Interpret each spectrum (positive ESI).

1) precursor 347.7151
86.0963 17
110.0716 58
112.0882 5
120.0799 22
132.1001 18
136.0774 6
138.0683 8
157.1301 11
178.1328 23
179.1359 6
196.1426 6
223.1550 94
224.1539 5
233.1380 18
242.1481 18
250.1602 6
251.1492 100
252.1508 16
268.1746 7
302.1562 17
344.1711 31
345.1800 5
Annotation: By mass alone: 86.0963 C5H12N+. Elutes at 3.8 min.

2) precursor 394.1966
84.0834 5
86.0967 14 C5H12N+
96.0818 4
98.0251 10
100.0388 5 C4H6NO2+
103.0547 6 C8H7+
110.0737 5
120.0808 50 C8H10N+
121.0831 8
129.1024 12 C6H13N2O+
130.0636 5
138.0915 6 C8H12NO+
141.1013 26 C7H13N2O+
142.0846 4
149.0604 4
156.1010 32 C8H14NO2+
166.0866 16 C9H12NO2+
173.0915 5 C7H13N2O3+
183.1135 14
184.0955 15 C9H14NO3+
201.1223 100 C9H17N2O3+
202.1279 15
Annotation: Tentatively Asp-Leu-Phe, CC(C)CC(NC(=O)C(N)CC(=O)O)C(=O)NC(Cc1ccccc1)C(=O)O or a related isomer (C19H27N3O6, [M+H]+). Likely class: Polypeptides. Elutes at 3.8 min.
Structure candidates for C19H27N3O6 [M+H]+, most likely first: Asp-Leu-Phe, CC(C)CC(NC(=O)C(N)CC(=O)O)C(=O)NC(Cc1ccccc1)C(=O)O (24%); Asp-Ile-Phe, CCC(C)C(NC(=O)C(N)CC(=O)O)C(=O)NC(Cc1ccccc1)C(=O)O (9%); none of these (67%)

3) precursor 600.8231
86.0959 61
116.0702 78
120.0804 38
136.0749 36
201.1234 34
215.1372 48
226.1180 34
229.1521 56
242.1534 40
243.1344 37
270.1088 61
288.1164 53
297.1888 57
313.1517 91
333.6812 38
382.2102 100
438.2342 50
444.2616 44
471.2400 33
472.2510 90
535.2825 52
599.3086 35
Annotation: By mass alone: 120.0804 C8H10N+, 116.0702 C5H10NO2+, 86.0959 C5H12N+. Elutes at 3.9 min.

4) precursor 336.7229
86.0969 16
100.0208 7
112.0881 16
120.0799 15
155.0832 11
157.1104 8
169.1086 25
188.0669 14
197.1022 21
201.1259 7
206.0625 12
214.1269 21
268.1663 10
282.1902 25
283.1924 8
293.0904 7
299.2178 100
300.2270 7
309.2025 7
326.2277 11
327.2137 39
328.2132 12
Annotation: No confident match or formula. Elutes at 3.9 min.

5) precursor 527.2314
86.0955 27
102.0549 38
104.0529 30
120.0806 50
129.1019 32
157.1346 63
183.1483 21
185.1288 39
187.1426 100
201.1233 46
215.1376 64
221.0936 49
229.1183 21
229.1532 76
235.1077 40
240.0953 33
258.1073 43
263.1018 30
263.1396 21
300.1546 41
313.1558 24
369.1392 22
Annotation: By mass alone: 129.1019 C6H13N2O+, 120.0806 C8H10N+, 102.0549 C4H8NO2+. Elutes at 3.9 min.

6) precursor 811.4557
127.0845 5
155.0811 14 C7H11N2O2+
215.1388 4 C10H19N2O3+
229.1538 7 C11H21N2O3+
252.1303 13 C7H18N5O5+
266.1833 5
294.1805 4 C15H24N3O3+
323.2073 10 C16H27N4O3+
324.2125 5
351.2022 23
352.2092 4 C15H26N7O3+
438.2304 8 C15H32N7O8+
549.2681 8 C29H41O10+
567.2786 23 C29H43O11+
568.2824 6
652.3630 7 C30H50N7O9+
657.3700 4 C31H53N4O11+
662.3611 7
680.3592 38 C31H50N7O10+
681.3616 19
793.4424 5 C37H61N8O11+
811.4531 100 C37H63N8O12+ precursor
Annotation: Best ion formula, uncertain: C37H63N8O12+. Elutes at 4.0 min.

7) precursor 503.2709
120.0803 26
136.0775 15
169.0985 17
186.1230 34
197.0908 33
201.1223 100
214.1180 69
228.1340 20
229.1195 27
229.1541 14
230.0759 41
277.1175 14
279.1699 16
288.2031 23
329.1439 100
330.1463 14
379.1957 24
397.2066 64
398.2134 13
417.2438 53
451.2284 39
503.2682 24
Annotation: By mass alone: 120.0803 C8H10N+. Elutes at 4.0 min.

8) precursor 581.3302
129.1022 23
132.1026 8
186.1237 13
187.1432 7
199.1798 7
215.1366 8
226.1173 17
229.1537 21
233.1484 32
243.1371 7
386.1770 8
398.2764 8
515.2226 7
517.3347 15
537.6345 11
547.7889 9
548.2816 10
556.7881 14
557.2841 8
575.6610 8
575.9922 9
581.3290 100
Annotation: By mass alone: 129.1022 C6H13N2O+. Elutes at 4.0 min.

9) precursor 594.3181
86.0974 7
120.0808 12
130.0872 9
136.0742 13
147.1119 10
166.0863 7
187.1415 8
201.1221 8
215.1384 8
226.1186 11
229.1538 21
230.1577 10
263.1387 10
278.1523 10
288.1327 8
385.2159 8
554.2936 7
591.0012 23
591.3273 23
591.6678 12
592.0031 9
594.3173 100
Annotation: By mass alone: 166.0863 C9H12NO2+, 147.1119 C6H15N2O2+, 120.0808 C8H10N+. Elutes at 4.0 min.

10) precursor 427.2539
84.0473 11
84.0801 11 C5H10N+
86.0970 67 C5H12N+
110.0691 14
111.0719 11
120.0809 50 C8H10N+
132.1017 77 C6H14NO2+
136.0734 16
152.1084 12
156.1008 12 C8H14NO2+
157.1337 52 C8H17N2O+
159.0924 33
160.0719 13 C5H10N3O3+
185.1279 36 C9H17N2O2+
197.1277 100 C10H17N2O2+
198.1296 11
203.1384 26 C9H19N2O3+
225.1249 23 C14H15N3+•
228.1156 11
235.1162 12 C10H19O6+
243.1250 11
253.1671 13 C14H23NO3+•
Annotation: Best ion formula, uncertain: C20H35N4O6+. Elutes at 4.0 min.

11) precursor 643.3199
86.0975 10
113.0703 13 C5H9N2O+
115.0856 12 C5H11N2O+
120.0795 13 C8H10N+
129.1023 13 C6H13N2O+
136.0743 11 C6H8N4+•
159.0923 35
188.0699 39 C11H10NO2+
205.0967 40 C11H13N2O2+
229.1553 9
263.1368 8
264.0939 8 C7H14N5O6+
283.1386 23
285.0878 7 C16H9N6+
309.1186 21 C13H17N4O5+
318.1802 16 C17H24N3O3+
326.1441 100
327.1500 13
394.2083 14 C18H28N5O5+
396.2277 8 C23H30N3O3+
422.2041 7
439.2264 10 C14H31N8O8+
Annotation: Best ion formula, uncertain: C30H43N8O8+. Elutes at 4.1 min.

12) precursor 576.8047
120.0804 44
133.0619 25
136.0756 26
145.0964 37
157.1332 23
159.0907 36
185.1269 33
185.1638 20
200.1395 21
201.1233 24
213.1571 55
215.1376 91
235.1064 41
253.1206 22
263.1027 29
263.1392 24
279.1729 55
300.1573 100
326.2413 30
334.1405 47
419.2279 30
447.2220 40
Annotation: By mass alone: 157.1332 C8H17N2O+, 145.0964 C6H13N2O2+, 136.0756 C8H10NO+, 120.0804 C8H10N+. Elutes at 4.2 min.

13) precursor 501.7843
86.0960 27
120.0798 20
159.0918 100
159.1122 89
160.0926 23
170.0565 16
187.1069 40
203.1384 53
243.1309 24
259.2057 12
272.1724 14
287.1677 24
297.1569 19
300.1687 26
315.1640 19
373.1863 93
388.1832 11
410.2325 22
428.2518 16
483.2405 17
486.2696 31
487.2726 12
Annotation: By mass alone: 159.1122 C7H15N2O2+, 159.0918 C10H11N2+, 86.0960 C5H12N+. Elutes at 4.4 min.

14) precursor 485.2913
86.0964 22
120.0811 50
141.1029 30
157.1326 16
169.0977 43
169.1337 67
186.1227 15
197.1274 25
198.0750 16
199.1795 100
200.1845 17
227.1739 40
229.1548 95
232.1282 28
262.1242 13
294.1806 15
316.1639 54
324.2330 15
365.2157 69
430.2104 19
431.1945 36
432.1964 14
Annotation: By mass alone: 169.1337 C9H17N2O+, 86.0964 C5H12N+. Elutes at 4.4 min.

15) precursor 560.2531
101.0714 11 C4H9N2O+
120.0798 100 C8H10N+
129.1014 13 C6H13N2O+
132.0798 9 C9H10N+
159.0910 56 C10H11N2+
165.1027 24 C9H13N2O+
166.0858 18 C9H12NO2+
170.0574 11
187.0873 12
197.1259 10
201.1216 9
205.0951 10 C9H11N5O+•
214.1509 9
215.1365 9
217.1363 11 C10H21N2OS+
226.1199 13
233.1647 11 C14H21N2O+
240.1308 10
276.1345 40 C14H18N3O3+
301.1512 21 C14H23NO6+•
302.1577 9
445.7305 9
Annotation: C27H38N5O6S+; most likely C27H37N5O6S as [M+H]+. No structure assigned. A better scan would help confirm this. Elutes at 4.6 min.

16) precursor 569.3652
120.0799 7 C8H10N+
129.1016 16 C6H13N2O+
201.1233 43 C9H17N2O3+
202.1266 6
228.1733 6 C16H22N+
229.1182 30
229.1536 100 C11H21N2O3+
230.1206 6
230.1574 15
242.1519 15 C14H18N4+•
327.2369 7
328.2219 6 C16H30N3O4+
341.2194 5
341.2478 5 C23H33O2+
342.2015 10 C16H28N3O5+
355.2311 9
440.3213 17 C22H42N5O4+
456.3169 11 C22H42N5O5+
469.3067 5
470.2600 19 C21H36N5O7+
551.3580 6
555.3865 9
Annotation: Best ion formula, uncertain: C27H49N6O7+. A better scan would help confirm this. Elutes at 4.6 min.

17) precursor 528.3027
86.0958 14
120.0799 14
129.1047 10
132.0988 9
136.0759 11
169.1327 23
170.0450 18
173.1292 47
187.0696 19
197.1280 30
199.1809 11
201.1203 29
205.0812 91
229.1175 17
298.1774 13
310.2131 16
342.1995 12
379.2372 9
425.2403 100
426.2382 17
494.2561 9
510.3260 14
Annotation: By mass alone: 136.0759 C8H10NO+, 86.0958 C5H12N+. Elutes at 4.7 min.

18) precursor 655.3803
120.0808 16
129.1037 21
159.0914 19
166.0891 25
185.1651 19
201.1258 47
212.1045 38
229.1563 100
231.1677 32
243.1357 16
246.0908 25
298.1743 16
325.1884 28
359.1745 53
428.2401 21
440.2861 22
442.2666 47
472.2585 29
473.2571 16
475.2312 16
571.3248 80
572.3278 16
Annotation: By mass alone: 159.0914 C10H11N2+, 120.0808 C8H10N+. Elutes at 4.8 min.

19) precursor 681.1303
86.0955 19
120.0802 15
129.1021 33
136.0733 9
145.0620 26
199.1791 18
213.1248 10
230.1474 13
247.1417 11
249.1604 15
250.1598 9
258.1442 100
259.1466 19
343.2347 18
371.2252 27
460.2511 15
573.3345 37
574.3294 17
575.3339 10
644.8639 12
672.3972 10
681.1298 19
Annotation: By mass alone: 129.1021 C6H13N2O+, 120.0802 C8H10N+. Elutes at 5.4 min.

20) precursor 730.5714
95.0873 11
110.0694 8
125.0656 8
155.0123 9
159.0917 7
184.0711 28
265.2513 10 C18H33O+
266.1310 8
281.2727 7
285.1684 8
307.2943 10
337.2725 62 C21H37O3+
338.2831 8 C24H36N+
339.2884 100 C21H39O3+
340.2940 15
361.2726 8 C23H37O3+
392.2917 21 C20H43NO4P+
393.3054 14
437.1883 13
587.5280 16
589.5458 30
591.5731 10
Annotation: Best ion formula, uncertain: C41H81NO7P+. Likely class: Glycerophospholipids. Elutes at 6.5 min.

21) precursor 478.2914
91.0597 9
97.0969 8
107.0852 12 C8H11+
113.0597 7 C6H9O2+
124.0165 15 C2H7NO3P+
125.0014 7
133.0665 9
137.1281 7
154.0951 8
163.1449 7
175.1502 11
184.0712 24
213.1382 8
221.2058 8
247.2359 12
259.1217 10
263.2336 11
322.3123 7
337.2737 55 C21H37O3+
338.2787 14
339.2879 100 C21H39O3+
340.2881 15
Annotation: Composition C23H45NO7P+; not identified further. A better scan would help confirm this. Elutes at 6.5 min.

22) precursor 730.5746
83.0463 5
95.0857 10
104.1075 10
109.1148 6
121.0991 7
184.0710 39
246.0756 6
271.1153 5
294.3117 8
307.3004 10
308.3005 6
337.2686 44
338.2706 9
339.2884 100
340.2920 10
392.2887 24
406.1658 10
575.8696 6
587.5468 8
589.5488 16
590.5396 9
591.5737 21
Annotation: Best ion formula, uncertain: C41H81NO7P+. Elutes at 6.5 min.

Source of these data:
Species: Homo sapiens
Mass spectrometer: maXis
Method: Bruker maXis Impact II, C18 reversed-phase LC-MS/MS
Material: sputum
Extract: ethyl acetate and methanol
Clinical group: cystic fibrosis
Study: Longitudinal CF Sputum Samples
Repository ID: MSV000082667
